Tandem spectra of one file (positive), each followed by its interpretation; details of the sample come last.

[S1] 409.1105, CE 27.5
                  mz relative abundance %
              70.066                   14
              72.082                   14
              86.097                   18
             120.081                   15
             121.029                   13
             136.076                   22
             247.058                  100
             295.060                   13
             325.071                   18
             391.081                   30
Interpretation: Losses from the precursor: C6H10O5 to 247.058. By mass alone: 136.076 C8H10NO+, 120.081 C8H10N+, 86.097 C5H12N+. Possible markers: 136.076 (tyrosine immonium), 86.097 (leucine or isoleucine immonium).

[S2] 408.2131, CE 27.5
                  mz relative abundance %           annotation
              84.045                   37            C4H6NO+
              86.097                   97            C5H12N+
             102.055                   17           C4H8NO2+
             120.081                  100            C8H10N+
             129.066                   12          C5H9N2O2+
             132.102                   14          C6H14NO2+
             166.086                   29          C9H12NO2+
             197.129                   14        C10H17N2O2+
             215.139                   36 C10H19N2O3+ loss of C10H11NO3
             231.113                   12 C13H15N2O2+ loss of C7H15NO4
Interpretation: Tentatively Glu-Ile-Phe, CCC(C)C(NC(=O)C(N)CCC(=O)O)C(=O)NC(Cc1ccccc1)C(=O)O or a related isomer (C20H29N3O6, [M+H]+).
Structure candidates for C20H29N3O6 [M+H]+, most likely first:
  Glu-Phe-Ile, CCC(C)C(NC(=O)C(Cc1ccccc1)NC(=O)C(N)CCC(=O)O)C(=O)O, p=0.10
  Glu-Ile-Phe, CCC(C)C(NC(=O)C(N)CCC(=O)O)C(=O)NC(Cc1ccccc1)C(=O)O, p=0.07
  not listed, p=0.83

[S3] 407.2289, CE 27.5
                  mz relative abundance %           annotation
              83.061                   42            C4H7N2+
              84.045                   50            C4H6NO+
              86.097                   73            C5H12N+
             120.081                  100            C8H10N+
             129.066                   24          C5H9N2O2+
             166.086                   41          C9H12NO2+
             196.145                   36         C10H18N3O+
             197.129                   21        C10H17N2O2+
             214.155                   20 C10H20N3O2+ loss of C10H11NO3
             389.218                   17 C20H29N4O4+ loss of H2O
Interpretation: Tentatively Gln-Leu-Phe, CC(C)CC(NC(=O)C(N)CCC(N)=O)C(=O)NC(Cc1ccccc1)C(=O)O or a related isomer (C20H30N4O5, [M+H]+). Likely class: Polypeptides.
Structure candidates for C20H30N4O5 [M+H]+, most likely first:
  Gln-Leu-Phe, CC(C)CC(NC(=O)C(N)CCC(N)=O)C(=O)NC(Cc1ccccc1)C(=O)O, p=0.22
  Gln-Ile-Phe, CCC(C)C(NC(=O)C(N)CCC(N)=O)C(=O)NC(Cc1ccccc1)C(=O)O, p=0.07
  not listed, p=0.71

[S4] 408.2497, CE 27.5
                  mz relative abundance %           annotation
              84.045                   10            C4H6NO+
              86.097                   76            C5H12N+
              91.055                   16              C7H7+
              95.050                    9             C6H7O+
             119.049                   11             C8H7O+
             120.081                   54            C8H10N+
             136.076                  100           C8H10NO+
             249.123                   10 C13H17N2O3+ loss of C8H17NO2
             249.160                   46 C14H21N2O2+ loss of C7H13NO3
             277.154                   11 C15H21N2O3+ loss of C6H13NO2
Interpretation: Tentatively Tyr-Leu-Ile, CCC(C)C(NC(=O)C(CC(C)C)NC(=O)C(N)Cc1ccc(O)cc1)C(=O)O or a related isomer (C21H33N3O5, [M+H]+).

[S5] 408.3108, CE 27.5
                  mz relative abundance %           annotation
              56.050                    9             C3H6N+
              58.066                   20             C3H8N+
              72.082                   42            C4H10N+
              84.081                   11            C5H10N+
              91.055                   12              C7H7+
              93.070                    5              C7H9+
             102.092                  100           C5H12NO+
             105.070                    5              C8H9+
             117.070                    5              C9H9+
             376.284                   42 C23H38NO3+ loss of CH4O
Interpretation: Tentative composition C24H42NO4+.
Structure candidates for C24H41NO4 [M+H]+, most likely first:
  Cassaidine, CC1C(=CC(=O)OCCN(C)C)CCC2C1C(O)CC1C(C)(C)C(O)CCC21C, p=0.20
  not listed, p=0.80

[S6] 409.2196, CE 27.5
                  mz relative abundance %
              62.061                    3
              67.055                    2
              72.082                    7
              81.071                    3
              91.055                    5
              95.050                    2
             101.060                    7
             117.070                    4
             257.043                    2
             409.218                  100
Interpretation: By mass alone: 117.070 C9H9+, 101.060 C5H9O2+, 95.050 C6H7O+, 81.071 C6H9+, 67.055 C5H7+.

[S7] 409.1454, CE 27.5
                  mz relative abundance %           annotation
              85.029                  100            C4H5O2+
              97.029                   31            C5H5O2+
             125.023                   32            C6H5O3+
             166.072                   43
             171.029                   68            C7H7O5+
             194.045                   62           C9H8NO4+
             198.040                   68           C8H8NO5+
             203.055                   31           C8H11O6+
             212.055                   48 C9H10NO5+ loss of C6H15NO6
             230.066                   49 C9H12NO6+ loss of C6H13NO5
Interpretation: Tentative composition C15H25N2O11+.

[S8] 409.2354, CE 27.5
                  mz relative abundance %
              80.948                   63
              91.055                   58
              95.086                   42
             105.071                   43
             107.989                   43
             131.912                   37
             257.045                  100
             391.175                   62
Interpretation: Tentative composition C24H34NaO4+. Some main peaks are unassigned, so the spectrum may be mixed.

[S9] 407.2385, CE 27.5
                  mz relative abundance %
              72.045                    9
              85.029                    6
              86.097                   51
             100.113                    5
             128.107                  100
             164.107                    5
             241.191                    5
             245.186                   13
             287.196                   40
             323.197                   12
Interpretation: Losses from the precursor: C6H10O5 to 245.186. By mass alone: 164.107 C10H14NO+, 128.107 C7H14NO+, 100.113 C6H14N+, 86.097 C5H12N+, 85.029 C4H5O2+. Possible markers: 86.097 (leucine or isoleucine immonium). Tentative formulas, best first: C18H35N2O8+, score 0.45.

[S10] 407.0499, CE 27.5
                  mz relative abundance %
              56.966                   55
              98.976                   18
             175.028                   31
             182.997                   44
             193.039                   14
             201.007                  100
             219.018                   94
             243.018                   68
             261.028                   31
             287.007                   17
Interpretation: Probably not a sample metabolite as such: calcium adduct ion, CaC13H19O12+.

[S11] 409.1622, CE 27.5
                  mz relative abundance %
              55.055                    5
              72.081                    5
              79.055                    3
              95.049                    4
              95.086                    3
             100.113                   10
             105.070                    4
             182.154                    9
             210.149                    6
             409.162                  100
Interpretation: By mass alone: 105.070 C8H9+, 100.113 C6H14N+, 95.086 C7H11+, 95.049 C6H7O+, 79.055 C6H7+.

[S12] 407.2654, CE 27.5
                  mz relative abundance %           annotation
              69.071                    4
              70.066                   12             C4H8N+
              84.081                   81            C5H10N+
              86.097                   22            C5H12N+
             120.081                   14            C8H10N+
             127.087                    4          C6H11N2O+
             129.102                  100          C6H13N2O+
             242.186                   10 C12H24N3O2+ loss of C9H11NO2
             294.181                    8 C15H24N3O3+ loss of C6H11NO
             407.268                    5 C21H35N4O4+ precursor
Interpretation: Tentatively Lys-Phe-Leu, CC(C)CC(NC(=O)C(Cc1ccccc1)NC(=O)C(N)CCCCN)C(=O)O or a related isomer (C21H34N4O4, [M+H]+).
Structure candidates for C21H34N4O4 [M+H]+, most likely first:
  Lys-Phe-Leu, CC(C)CC(NC(=O)C(Cc1ccccc1)NC(=O)C(N)CCCCN)C(=O)O, p=0.08
  Lys-Phe-Ile, CCC(C)C(NC(=O)C(Cc1ccccc1)NC(=O)C(N)CCCCN)C(=O)O, p=0.05
  not listed, p=0.87

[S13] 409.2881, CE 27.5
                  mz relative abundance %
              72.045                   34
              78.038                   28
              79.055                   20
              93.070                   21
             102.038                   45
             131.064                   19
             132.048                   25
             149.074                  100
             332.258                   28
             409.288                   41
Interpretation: By mass alone: 93.070 C7H9+, 79.055 C6H7+.

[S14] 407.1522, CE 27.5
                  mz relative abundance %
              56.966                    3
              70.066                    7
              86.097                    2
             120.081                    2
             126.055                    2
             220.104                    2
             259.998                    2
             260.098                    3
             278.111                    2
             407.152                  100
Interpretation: Losses from the precursor: C5H7NO3 to 278.111. By mass alone: 126.055 C6H8NO2+, 120.081 C8H10N+, 86.097 C5H12N+. Possible markers: 120.081 (phenylalanine immonium), 86.097 (leucine or isoleucine immonium).

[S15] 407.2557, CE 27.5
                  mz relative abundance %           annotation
              57.034                    5             C3H5O+
              57.071                    7              C4H9+
              67.055                    2
              71.086                    4             C5H11+
              81.071                    3
              83.086                    2
              85.102                    2
              95.086                    4             C7H11+
             113.000                   98            CH6O4P+
             169.026                  100          C4H10O5P+
Interpretation: Likely formula C20H39O6P ([M+H]+, ion C20H40O6P+).
Structure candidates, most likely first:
  CCCCCCCCCCCCCCCC(=O)OCC1COP(=O)(OC)O1 as [M+H]+ (in silico), p=0.16
  CCCCCCCCCCCCCCCC(=O)OCC(O)COP(=O)(O)OC as [M+H-H2O]+, p=0.09
  not listed, p=0.75
